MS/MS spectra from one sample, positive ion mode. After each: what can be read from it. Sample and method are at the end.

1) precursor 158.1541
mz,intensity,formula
158.1542,100,precursor
116.1068,2,C6H14NO+ (C3H6 lost)
112.1121,5,C7H14N+ (C2H6O lost)
102.0914,38,C5H12NO+ (C4H8 lost)
90.9766,16,
76.9334,1,
72.0812,2,C4H10N+ (C5H10O lost)
57.0704,8,C4H9+ (C5H11NO lost)
Call: Likely formula C9H19NO ([M+H]+, ion C9H20NO+). Confidence 0.89. RT 8.5 min.

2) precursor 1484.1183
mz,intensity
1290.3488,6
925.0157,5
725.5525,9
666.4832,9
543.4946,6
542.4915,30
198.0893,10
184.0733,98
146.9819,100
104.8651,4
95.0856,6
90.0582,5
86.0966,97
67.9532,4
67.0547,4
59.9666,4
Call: Fragments with one fitting formula: 95.0856 C7H11+, 86.0966 C5H12N+. Formula: undetermined. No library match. RT 8.5 min.

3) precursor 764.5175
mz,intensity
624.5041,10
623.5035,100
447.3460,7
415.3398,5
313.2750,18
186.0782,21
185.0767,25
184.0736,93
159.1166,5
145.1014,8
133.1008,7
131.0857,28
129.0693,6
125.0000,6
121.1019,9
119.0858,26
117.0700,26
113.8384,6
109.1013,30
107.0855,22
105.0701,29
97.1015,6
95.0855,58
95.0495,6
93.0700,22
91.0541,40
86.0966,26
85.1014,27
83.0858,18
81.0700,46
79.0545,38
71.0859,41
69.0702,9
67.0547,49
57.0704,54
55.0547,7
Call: Fragments with one fitting formula: 159.1166 C12H15+, 145.1014 C11H13+, 133.1008 C10H13+, 131.0857 C10H11+, 129.0693 C10H9+, 119.0858 C9H11+, 117.0700 C9H9+, 109.1013 C8H13+, 107.0855 C8H11+, 105.0701 C8H9+, 97.1015 C7H13+, 95.0855 C7H11+, 95.0495 C6H7O+, 93.0700 C7H9+, 91.0541 C7H7+, 86.0966 C5H12N+, 85.1014 C6H13+, 83.0858 C6H11+, 81.0700 C6H9+, 79.0545 C6H7+, 71.0859 C5H11+, 69.0702 C5H9+, 67.0547 C5H7+, 57.0704 C4H9+, 55.0547 C4H7+. Formula: undetermined. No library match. RT 8.5 min.
